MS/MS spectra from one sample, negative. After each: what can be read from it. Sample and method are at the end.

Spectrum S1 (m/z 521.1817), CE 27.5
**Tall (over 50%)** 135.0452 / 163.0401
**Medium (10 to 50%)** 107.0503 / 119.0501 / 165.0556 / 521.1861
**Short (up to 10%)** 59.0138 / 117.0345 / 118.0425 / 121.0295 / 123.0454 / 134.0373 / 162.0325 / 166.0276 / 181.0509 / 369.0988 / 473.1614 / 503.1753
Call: Tentative composition C29H29O9-.
Assigned peaks: 59.0138 = C2H3O2- | 107.0503 = C7H7O- | 117.0345 = C8H5O- | 119.0501 = C8H7O- | 121.0295 = C7H5O2- | 135.0452 = C8H7O2- | 163.0401 = C9H7O3- | 165.0556 = C9H9O3- | 473.1614 = C28H25O7- loss of CH4O2 | 521.1861 = precursor

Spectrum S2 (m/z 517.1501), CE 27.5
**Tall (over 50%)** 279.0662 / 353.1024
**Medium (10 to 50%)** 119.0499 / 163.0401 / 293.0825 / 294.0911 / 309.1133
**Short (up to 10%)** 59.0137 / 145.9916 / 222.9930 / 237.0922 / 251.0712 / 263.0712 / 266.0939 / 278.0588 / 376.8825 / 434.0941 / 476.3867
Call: Tentative composition C29H25O9-.
Assigned peaks: 59.0137 = C2H3O2- | 119.0499 = C8H7O- | 163.0401 = C9H7O3- | 237.0922 = C16H13O2- | 251.0712 = C16H11O3- | 263.0712 = C17H11O3- | 279.0662 = C17H11O4- | 293.0825 = C18H13O4- | 294.0911 = C18H14O4-• | 309.1133 = C19H17O4- | 353.1024 = C20H17O6-

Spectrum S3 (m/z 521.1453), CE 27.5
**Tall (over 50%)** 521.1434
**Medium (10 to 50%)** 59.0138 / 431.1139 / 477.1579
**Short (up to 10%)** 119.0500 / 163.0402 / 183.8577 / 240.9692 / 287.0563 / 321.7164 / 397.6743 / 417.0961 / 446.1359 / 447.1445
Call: Tentative composition C28H25O10-.
Assigned peaks: 59.0138 = C2H3O2- | 119.0500 = C8H7O- | 163.0402 = C9H7O3- | 287.0563 = C15H11O6- | 431.1139 = C25H19O7- loss of C3H6O3 | 446.1359 = C26H22O7-• | 447.1445 = C26H23O7- loss of C2H2O3 | 477.1579 = C27H25O8- loss of CO2 | 521.1434 = precursor

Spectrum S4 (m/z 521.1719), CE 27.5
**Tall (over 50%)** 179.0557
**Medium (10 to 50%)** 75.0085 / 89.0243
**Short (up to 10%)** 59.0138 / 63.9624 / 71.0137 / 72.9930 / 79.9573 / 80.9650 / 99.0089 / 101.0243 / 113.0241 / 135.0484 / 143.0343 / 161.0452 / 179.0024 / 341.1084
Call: Tentative composition C18H33O17-.
Assigned peaks: 59.0138 = C2H3O2- | 75.0085 = C2H3O3- | 89.0243 = C3H5O3- | 113.0241 = C5H5O3- | 161.0452 = C6H9O5- | 179.0557 = C6H11O6-

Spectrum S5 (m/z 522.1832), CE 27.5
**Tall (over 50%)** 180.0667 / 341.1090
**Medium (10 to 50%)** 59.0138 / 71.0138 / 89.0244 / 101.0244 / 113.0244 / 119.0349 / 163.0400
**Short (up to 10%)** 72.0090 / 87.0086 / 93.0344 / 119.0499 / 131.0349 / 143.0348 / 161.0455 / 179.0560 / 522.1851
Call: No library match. Tentative formulas, best first: C21H32NO14- (score 0.81, explains 100%); C22H36NO9S2- (score 0.12, explains 100%). Under C21H32NO14-: peaks explained: 341.1090 C12H21O11-, 180.0667 C9H10NO3-, 179.0560 C6H11O6-, 163.0400 C9H7O3-, 119.0499 C8H7O-, 119.0349 C4H7O4-, 113.0244 C5H5O3-, 101.0244 C4H5O3-, 89.0244 C3H5O3-, 71.0138 C3H3O2-, 59.0138 C2H3O2-.

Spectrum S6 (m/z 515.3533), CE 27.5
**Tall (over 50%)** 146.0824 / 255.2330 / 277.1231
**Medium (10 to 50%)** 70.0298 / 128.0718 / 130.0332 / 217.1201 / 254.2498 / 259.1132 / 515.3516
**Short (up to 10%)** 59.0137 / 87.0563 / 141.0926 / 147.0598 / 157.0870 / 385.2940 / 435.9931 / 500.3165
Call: Likely formula C27H52N2O5S ([M-H]-, ion C27H51N2O5S-).
Assigned peaks: 59.0137 = C2H3O2- | 70.0298 = C3H4NO- | 87.0563 = C3H7N2O- | 128.0718 = C6H10NO2- | 130.0332 = C5H8NOS- | 141.0926 = C8H13O2- | 146.0824 = C6H12NO3- | 147.0598 = C5H11N2OS- | 217.1201 = C9H17N2O4- | 254.2498 = C16H32NO- | 255.2330 = C16H31O2- | 385.2940 = C26H41S- | 515.3516 = precursor
Possible structures for C27H52N2O5S [M-H]- (probability): CCCCCCCCCCCCCCCC(=O)SCCNC(=O)CCNC(=O)C(O)C(C)(C)CO (in silico) (0.15) | CCCCCCCCCCCCCCCC(=O)OC(C(=O)NCCC(=O)NCCS)C(C)(C)CO (in silico) (0.06) | not listed (0.79)

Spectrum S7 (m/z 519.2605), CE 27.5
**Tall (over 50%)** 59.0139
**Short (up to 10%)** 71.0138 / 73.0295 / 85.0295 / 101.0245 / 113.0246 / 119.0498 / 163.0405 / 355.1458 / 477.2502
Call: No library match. Tentative formulas, best first: C28H39O9- (score 0.75, explains 96%); C29H35N4O5- (score 0.21, explains 100%). Top candidate: [M-H]- of C28H40O9. Under C28H39O9-: fragments: 163.0405 C9H7O3-, 101.0245 C4H5O3-, 71.0138 C3H3O2-, 59.0139 C2H3O2-.

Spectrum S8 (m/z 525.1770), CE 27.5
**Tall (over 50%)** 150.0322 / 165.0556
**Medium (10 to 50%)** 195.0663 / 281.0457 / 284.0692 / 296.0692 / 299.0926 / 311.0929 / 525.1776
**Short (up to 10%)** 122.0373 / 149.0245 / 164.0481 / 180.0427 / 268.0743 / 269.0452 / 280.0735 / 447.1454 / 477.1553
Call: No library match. Tentative formulas, best first: C28H29O10- (score 0.87, explains 100%). Top candidate: [M-H]- of C28H30O10. Under C28H29O10-: assigned ions: 477.1553 C27H25O8-, 447.1454 C26H23O7-, 311.0929 C18H15O5-, 299.0926 C17H15O5-, 281.0457 C16H9O5-, 269.0452 C15H9O5-, 195.0663 C10H11O4-, 165.0556 C9H9O3-, 149.0245 C8H5O3-.

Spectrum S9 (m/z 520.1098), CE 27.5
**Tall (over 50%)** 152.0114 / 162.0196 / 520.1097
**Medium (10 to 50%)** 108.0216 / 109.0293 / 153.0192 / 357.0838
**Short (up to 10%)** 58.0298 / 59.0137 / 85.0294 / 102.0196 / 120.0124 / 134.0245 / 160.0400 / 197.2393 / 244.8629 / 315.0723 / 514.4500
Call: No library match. Tentative formulas, best first: C23H22NO13- (score 0.90, explains 87%). Top candidate: [M-H]- of C23H23NO13. Under C23H22NO13-: fragment formulas: 357.0838 C15H17O10-, 315.0723 C13H15O9-, 160.0400 C9H6NO2-, 153.0192 C7H5O4-, 134.0245 C7H4NO2-, 109.0293 C6H5O2-.

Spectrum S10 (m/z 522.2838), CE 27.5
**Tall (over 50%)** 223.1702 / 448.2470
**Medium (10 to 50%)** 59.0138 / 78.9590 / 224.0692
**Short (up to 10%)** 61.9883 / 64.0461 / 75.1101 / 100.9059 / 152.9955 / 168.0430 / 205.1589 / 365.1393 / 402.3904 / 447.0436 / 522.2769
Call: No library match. Tentative formulas, best first: C24H45NO9P- (score 0.88, explains 82%). Top candidate: [M-H]- of C24H46NO9P. Under C24H45NO9P-: main product ions: 448.2470 C21H39NO7P-, 224.0692 C7H15NO5P-, 223.1702 C14H23O2-, 78.9590 O3P-, 59.0138 C2H3O2-.

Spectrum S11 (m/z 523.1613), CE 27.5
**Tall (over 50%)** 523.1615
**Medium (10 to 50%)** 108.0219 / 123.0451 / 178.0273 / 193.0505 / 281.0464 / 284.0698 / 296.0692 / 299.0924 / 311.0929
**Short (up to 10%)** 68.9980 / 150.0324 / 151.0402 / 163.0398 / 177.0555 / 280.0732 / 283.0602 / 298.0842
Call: Tentative composition C28H27O10-.
Assigned peaks: 68.9980 = C3HO2- | 108.0219 = C6H4O2-• | 123.0451 = C7H7O2- | 150.0324 = C8H6O3-• | 151.0402 = C8H7O3- | 163.0398 = C9H7O3- | 177.0555 = C10H9O3- | 178.0273 = C9H6O4-• | 193.0505 = C10H9O4- | 280.0732 = C17H12O4-• | 281.0464 = C16H9O5- | 283.0602 = C16H11O5- | 284.0698 = C16H12O5-• | 296.0692 = C17H12O5-• | 298.0842 = C17H14O5-• | 299.0924 = C17H15O5- | 311.0929 = C18H15O5- | 523.1615 = precursor

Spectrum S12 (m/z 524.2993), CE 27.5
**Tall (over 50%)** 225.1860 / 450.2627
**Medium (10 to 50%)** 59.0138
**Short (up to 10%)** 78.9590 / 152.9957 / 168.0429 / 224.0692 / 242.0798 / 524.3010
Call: A weak lead: LPC 14:1, C22H44NO7P, [M+CH3COO]-.
Assigned peaks: 59.0138 = C2H3O2- | 78.9590 = O3P- | 224.0692 = C7H15NO5P- | 225.1860 = C14H25O2- | 450.2627 = C21H41NO7P- loss of C3H6O2 | 524.3010 = precursor

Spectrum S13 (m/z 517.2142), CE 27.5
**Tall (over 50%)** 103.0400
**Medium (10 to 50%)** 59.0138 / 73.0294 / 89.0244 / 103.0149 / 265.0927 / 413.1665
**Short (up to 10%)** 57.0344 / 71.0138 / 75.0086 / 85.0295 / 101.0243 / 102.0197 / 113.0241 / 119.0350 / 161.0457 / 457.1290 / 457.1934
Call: Tentative composition C20H37O15-.
Assigned peaks: 59.0138 = C2H3O2- | 71.0138 = C3H3O2- | 73.0294 = C3H5O2- | 85.0295 = C4H5O2- | 89.0244 = C3H5O3- | 101.0243 = C4H5O3- | 103.0400 = C4H7O3- | 113.0241 = C5H5O3- | 119.0350 = C4H7O4- | 265.0927 = C10H17O8- | 413.1665 = C16H29O12-

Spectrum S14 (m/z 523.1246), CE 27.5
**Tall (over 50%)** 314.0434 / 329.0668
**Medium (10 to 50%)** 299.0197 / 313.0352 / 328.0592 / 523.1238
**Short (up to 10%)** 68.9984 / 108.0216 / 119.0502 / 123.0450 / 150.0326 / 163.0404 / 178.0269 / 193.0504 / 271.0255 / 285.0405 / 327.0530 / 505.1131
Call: Likely formula C27H24O11 ([M-H]-, ion C27H23O11-).
Assigned peaks: 123.0450 = C7H7O2- | 193.0504 = C10H9O4- | 285.0405 = C15H9O6- | 313.0352 = C16H9O7- | 314.0434 = C16H10O7-• | 328.0592 = C17H12O7-• | 329.0668 = C17H13O7- | 523.1238 = precursor

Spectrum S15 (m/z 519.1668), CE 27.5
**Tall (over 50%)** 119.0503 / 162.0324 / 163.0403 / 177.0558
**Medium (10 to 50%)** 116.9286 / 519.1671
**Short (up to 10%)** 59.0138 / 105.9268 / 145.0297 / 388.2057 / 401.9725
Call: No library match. Tentative formulas, best first: C29H27O9- (score 0.33, explains 84%).

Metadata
Study organism: Oryza sativa
Acquired on: Q Exactive
Data set: Reference metabolome of Oryza sativa, several tissues, redundant spectra removed
